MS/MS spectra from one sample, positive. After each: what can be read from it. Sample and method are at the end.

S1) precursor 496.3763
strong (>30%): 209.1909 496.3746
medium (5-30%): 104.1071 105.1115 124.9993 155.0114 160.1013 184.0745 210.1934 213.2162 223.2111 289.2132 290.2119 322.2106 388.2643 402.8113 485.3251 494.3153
C25H55NO6P+; most likely C25H54NO6P as [M+H]+. No structure assigned. Class: Glycerophospholipids. Observed at 490 s.
Peaks: 104.1071 C5H14NO+; 124.9993 C2H6O4P+; 155.0114 C3H8O5P+; 184.0745 C5H15NO4P+; 209.1909 C14H25O+; 496.3746 C25H55NO6P+ precursor

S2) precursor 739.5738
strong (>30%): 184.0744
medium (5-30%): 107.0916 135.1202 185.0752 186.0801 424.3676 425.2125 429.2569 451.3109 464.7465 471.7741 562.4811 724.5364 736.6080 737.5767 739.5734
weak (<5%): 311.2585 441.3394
Tentative composition C42H80N2O6P+. Observed at 513 s.
Peaks: 184.0744 C5H15NO4P+; 311.2585 C19H35O3+; 451.3109 C25H44N2O3P+; 739.5734 C42H80N2O6P+ precursor

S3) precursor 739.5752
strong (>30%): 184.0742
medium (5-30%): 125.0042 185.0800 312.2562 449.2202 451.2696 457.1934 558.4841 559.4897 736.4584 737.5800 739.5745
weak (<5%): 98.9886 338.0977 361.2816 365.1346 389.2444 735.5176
C42H80N2O6P+; most likely C42H79N2O6P as [M+H]+. No structure assigned. Observed at 523 s.
Peaks: 184.0742 C5H15NO4P+; 739.5745 C42H80N2O6P+ precursor

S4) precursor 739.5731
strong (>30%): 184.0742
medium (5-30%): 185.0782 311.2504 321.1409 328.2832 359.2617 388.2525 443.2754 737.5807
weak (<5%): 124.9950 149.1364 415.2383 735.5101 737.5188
C42H80N2O6P+; most likely C42H79N2O6P as [M+H]+. No structure assigned. Observed at 522 s.
Peaks: 184.0742 C5H15NO4P+; 328.2832 C19H38NO3+

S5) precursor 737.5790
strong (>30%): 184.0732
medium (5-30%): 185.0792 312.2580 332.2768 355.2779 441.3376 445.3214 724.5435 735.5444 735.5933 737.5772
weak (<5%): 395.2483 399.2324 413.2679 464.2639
Tentatively the lipid PC 31:0 (C39H78NO8P, [M+NH4]+). Observed at 514 s.
Peaks: 184.0732 C5H15NO4P+; 413.2679 C19H42O7P+; 441.3376 C22H50O6P+; 737.5772 C39H82N2O8P+ precursor

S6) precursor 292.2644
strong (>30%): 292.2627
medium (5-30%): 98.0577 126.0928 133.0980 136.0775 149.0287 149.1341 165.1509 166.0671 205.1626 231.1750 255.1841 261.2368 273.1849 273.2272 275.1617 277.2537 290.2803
Tentative composition C19H34NO+. This scan alone may not settle the call. Observed at 487 s.

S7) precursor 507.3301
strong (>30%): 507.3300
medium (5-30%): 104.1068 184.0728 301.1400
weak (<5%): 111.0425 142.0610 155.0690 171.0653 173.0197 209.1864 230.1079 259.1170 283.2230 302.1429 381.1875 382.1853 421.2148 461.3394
Small ions: 104.1068 C5H14NO+. Observed at 482 s.

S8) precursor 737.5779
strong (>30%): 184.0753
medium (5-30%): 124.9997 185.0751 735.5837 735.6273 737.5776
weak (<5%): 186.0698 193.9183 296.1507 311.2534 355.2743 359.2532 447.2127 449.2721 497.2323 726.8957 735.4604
Probably PC 31:0, C39H78NO8P, as [M+NH4]+. This scan alone may not settle the call. Observed at 521 s.
Peaks: 184.0753 C12H10NO+; 296.1507 C15H22NO5+; 737.5776 C39H82N2O8P+ precursor

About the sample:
Species: Tunicata
Acquired on: Bruker Maxis qTOF
Preparation in this study: Tunicate extracts analysed on a Bruker Maxis qTOF mass spectrometer.
Run details: material: tunicate extract; setting: South Africa marine collection; method: Bruker Maxis qTOF
Project: South African Tunicate Collection
Accession: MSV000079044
